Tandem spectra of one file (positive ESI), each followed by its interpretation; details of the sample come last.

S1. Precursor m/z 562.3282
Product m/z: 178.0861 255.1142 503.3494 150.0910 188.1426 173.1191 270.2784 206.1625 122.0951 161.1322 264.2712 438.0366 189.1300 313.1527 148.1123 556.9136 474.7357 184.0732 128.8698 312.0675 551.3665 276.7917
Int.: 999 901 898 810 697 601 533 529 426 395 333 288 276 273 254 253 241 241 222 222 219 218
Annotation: Fragments with one fitting formula: 161.1322 C12H17+, 150.0910 C9H12NO+, 148.1123 C10H14N+. No confident formula. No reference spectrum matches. Eluted at 28.8 min.

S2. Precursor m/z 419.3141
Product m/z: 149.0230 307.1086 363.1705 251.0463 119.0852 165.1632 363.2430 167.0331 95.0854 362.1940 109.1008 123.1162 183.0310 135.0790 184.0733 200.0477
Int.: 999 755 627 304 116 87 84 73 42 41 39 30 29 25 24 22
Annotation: Ion C26H43O4+, likely [M+H]+ of C26H42O4; structure open. Eluted at 28.2 min.

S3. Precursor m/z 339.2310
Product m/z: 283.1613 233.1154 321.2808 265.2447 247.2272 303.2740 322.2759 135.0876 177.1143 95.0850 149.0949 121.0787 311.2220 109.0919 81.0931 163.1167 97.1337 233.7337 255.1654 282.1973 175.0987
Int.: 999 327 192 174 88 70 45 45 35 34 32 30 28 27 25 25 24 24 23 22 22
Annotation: Ion formula C23H31O2+; adduct and structure open. A better scan would help confirm this. Much of the strong signal is not assigned to this ion. Eluted at 28.3 min.

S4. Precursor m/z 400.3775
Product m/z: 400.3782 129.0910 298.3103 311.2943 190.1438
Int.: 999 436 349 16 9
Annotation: Tentative composition C24H50NO3+. Estimated probability 0.74. Eluted at 30.2 min.
Annotated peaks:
129.0910 = C7H13O2+
298.3103 = C19H40NO+
400.3782 = C24H50NO3+ (precursor)

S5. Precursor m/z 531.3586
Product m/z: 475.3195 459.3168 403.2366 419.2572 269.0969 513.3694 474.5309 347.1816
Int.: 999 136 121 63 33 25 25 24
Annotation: Tentative composition C32H52O4P+. A better scan would help confirm this. Much of the strong signal is not assigned to this ion. Eluted at 28.5 min.

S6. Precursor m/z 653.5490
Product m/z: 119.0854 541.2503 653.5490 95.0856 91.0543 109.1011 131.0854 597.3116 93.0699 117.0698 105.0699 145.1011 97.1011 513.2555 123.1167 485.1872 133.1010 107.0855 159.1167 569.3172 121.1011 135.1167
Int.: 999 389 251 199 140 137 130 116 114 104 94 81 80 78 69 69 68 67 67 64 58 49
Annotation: Tentative composition C43H73O4+. A better scan would help confirm this. Estimated probability 0.87. Eluted at 30.6 min.
Annotated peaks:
91.0543 = C7H7+
93.0699 = C7H9+
95.0856 = C7H11+
97.1011 = C7H13+
105.0699 = C8H9+
107.0855 = C8H11+
109.1011 = C8H13+
117.0698 = C9H9+
119.0854 = C9H11+
121.1011 = C9H13+
123.1167 = C9H15+
131.0854 = C10H11+
133.1010 = C10H13+
135.1167 = C10H15+
145.1011 = C11H13+
159.1167 = C12H15+
653.5490 = C43H73O4+ (precursor)

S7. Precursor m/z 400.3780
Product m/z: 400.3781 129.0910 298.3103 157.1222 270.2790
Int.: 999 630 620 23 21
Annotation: Tentative composition C24H50NO3+. Estimated probability 0.71. Eluted at 29.1 min.
Annotated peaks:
129.0910 = C7H13O2+
298.3103 = C19H40NO+
400.3781 = C24H50NO3+ (precursor)

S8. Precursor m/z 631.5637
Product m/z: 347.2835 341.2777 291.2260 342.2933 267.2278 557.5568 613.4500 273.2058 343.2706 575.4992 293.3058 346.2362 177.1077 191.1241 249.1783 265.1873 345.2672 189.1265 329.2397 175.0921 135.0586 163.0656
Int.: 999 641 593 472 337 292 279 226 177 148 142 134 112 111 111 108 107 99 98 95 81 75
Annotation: Ion formula C41H75O4+; adduct and structure open. A better scan would help confirm this. Much of the strong signal is not assigned to this ion. Eluted at 29.4 min.

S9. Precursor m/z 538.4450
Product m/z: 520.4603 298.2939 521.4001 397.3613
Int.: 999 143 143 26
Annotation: Tentative composition C32H60NO5+. A better scan would help confirm this. Much of the strong signal is not assigned to this ion. Eluted at 29.8 min.

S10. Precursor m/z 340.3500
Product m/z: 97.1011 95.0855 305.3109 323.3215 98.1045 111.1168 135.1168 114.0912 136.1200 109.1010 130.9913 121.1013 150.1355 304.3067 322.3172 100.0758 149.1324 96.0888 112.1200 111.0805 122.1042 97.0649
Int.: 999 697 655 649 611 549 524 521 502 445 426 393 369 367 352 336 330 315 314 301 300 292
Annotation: Fragments with one fitting formula: 135.1168 C10H15+, 121.1013 C9H13+, 114.0912 C6H12NO+, 111.1168 C8H15+, 111.0805 C7H11O+, 109.1010 C8H13+, 100.0758 C5H10NO+, 97.1011 C7H13+, 97.0649 C6H9O+, 95.0855 C7H11+. No confident formula. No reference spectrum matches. Eluted at 29.4 min.

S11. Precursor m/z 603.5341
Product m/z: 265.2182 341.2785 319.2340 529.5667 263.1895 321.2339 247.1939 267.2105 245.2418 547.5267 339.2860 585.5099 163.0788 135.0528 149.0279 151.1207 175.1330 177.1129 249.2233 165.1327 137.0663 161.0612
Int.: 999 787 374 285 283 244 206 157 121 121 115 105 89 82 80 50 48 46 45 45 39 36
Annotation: Ion formula C39H71O4+; adduct and structure open. A better scan would help confirm this. Eluted at 28.2 min.

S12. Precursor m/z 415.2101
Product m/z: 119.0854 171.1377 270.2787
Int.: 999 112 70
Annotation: Tentative composition C24H31O6+. Estimated probability 0.67. Eluted at 29.5 min.
Chance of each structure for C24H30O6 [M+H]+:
CCc1ccc(C2OC3COC(c4ccc(CC)cc4)OC3C(C(O)CO)O2)cc1 0.17
Dimethyldibenzylidene sorbitol, Cc1ccc(C2OC3COC(c4ccc(C)c(C)c4)OC3C(C(O)CO)O2)cc1C 0.06
something else 0.77
Annotated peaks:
119.0854 = C9H11+
171.1377 = C10H19O2+

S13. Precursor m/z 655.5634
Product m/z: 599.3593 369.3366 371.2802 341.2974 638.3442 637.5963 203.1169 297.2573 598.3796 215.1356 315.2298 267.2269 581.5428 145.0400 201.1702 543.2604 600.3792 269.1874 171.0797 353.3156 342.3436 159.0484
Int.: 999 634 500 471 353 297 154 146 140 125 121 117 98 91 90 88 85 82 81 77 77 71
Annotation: Tentative composition C43H75O4+. Much of the strong signal is not assigned to this ion. Eluted at 29.2 min.

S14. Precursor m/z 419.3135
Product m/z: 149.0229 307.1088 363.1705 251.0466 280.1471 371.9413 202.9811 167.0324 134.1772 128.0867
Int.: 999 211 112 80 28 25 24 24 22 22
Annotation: Ion C26H43O4+, likely [M+H]+ of C26H42O4; structure open. Class: Benzene and substituted derivatives. Estimated probability 0.70. Eluted at 29.2 min.
Chance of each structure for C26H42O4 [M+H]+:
Diisononyl phthalate, CC(C)CCCCCCOC(=O)c1ccccc1C(=O)OCCCCCCC(C)C 0.30
2-O-butan-2-yl 1-O-tetradecyl benzene-1,2-dicarboxylate, CCCCCCCCCCCCCCOC(=O)c1ccccc1C(=O)OC(C)CC 0.05
Octyl decyl phthalate, CCCCCCCCCCOC(=O)c1ccccc1C(=O)OCCCCCCCC 0.04
Dinonyl phthalate, CCCCCCCCCOC(=O)c1ccccc1C(=O)OCCCCCCCCC 0.03
something else 0.58
Annotated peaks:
149.0229 = C8H5O3+

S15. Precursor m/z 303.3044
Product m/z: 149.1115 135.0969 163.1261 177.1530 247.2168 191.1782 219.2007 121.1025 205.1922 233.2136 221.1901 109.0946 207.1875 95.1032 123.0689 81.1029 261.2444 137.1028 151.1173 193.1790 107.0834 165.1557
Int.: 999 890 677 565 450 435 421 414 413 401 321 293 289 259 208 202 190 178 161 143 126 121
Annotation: Ion formula C22H39+; adduct and structure open. A better scan would help confirm this. Much of the strong signal is not assigned to this ion. Eluted at 29.1 min.

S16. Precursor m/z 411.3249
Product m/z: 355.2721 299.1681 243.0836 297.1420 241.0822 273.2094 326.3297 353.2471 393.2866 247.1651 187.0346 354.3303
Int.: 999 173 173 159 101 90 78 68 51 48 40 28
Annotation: Ion formula C28H43O2+; adduct and structure open. A better scan would help confirm this. Much of the strong signal is not assigned to this ion. Eluted at 29.8 min.

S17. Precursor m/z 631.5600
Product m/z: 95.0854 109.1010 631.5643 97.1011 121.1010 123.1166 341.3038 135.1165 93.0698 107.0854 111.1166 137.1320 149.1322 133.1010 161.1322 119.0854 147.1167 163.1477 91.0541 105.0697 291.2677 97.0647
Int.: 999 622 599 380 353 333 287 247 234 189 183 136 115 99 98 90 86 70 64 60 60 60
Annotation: Ion C41H75O4+, likely [M+H-H2O]+ of C41H76O5; structure open. Class: Glycerolipids. Estimated probability 0.90. Eluted at 30.5 min.
Annotated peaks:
91.0541 = C7H7+
93.0698 = C7H9+
95.0854 = C7H11+
97.0647 = C6H9O+
97.1011 = C7H13+
105.0697 = C8H9+
107.0854 = C8H11+
109.1010 = C8H13+
111.1166 = C8H15+
119.0854 = C9H11+
121.1010 = C9H13+
123.1166 = C9H15+
133.1010 = C10H13+
135.1165 = C10H15+
137.1320 = C10H17+
147.1167 = C11H15+
149.1322 = C11H17+
161.1322 = C12H17+
163.1477 = C12H19+
291.2677 = C20H35O+
341.3038 = C21H41O3+
631.5643 = C41H75O4+ (precursor)

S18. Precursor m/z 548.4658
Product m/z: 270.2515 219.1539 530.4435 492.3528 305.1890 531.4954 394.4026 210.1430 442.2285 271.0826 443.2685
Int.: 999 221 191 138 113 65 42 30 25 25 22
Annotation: Tentative composition C34H62NO4+. A better scan would help confirm this. Much of the strong signal is not assigned to this ion. Eluted at 30.5 min.

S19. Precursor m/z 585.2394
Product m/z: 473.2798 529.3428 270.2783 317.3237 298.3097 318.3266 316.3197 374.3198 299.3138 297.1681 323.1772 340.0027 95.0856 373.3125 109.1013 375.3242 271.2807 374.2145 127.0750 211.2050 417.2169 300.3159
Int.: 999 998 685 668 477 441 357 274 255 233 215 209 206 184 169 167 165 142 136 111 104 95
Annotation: Fragments with one fitting formula: 127.0750 C7H11O2+, 109.1013 C8H13+, 95.0856 C7H11+. No confident formula. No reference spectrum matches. Eluted at 29.7 min.

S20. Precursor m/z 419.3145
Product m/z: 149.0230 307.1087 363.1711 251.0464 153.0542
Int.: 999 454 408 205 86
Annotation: Ion C26H43O4+, likely [M+H]+ of C26H42O4; structure open. Eluted at 30.4 min.

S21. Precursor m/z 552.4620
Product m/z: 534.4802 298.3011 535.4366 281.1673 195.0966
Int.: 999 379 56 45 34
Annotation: Tentative composition C33H62NO5+. A better scan would help confirm this. Eluted at 29.0 min.

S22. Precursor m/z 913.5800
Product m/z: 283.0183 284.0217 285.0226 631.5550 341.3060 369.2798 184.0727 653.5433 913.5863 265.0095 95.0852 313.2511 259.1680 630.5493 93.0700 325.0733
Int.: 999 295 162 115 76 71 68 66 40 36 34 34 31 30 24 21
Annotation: Ion C47H87NaO13P+, likely [M+Na]+ of C47H87O13P; structure open. Class: Glycerophospholipids. Estimated probability 0.81. Eluted at 27.7 min.
Annotated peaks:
283.0183 = C6H13NaO9P+
341.3060 = C21H41O3+
369.2798 = C25H37O2+
913.5863 = C47H87NaO13P+ (precursor)

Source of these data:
Species: Homo sapiens
Mass spectrometer: LTQ Orbitrap Velos
Preparation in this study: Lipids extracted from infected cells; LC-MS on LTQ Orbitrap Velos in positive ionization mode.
Time: 48 h post-infection
Treatment: mock infection
Strain: 2B4
Material: cells
Dose: MOI 5
Method: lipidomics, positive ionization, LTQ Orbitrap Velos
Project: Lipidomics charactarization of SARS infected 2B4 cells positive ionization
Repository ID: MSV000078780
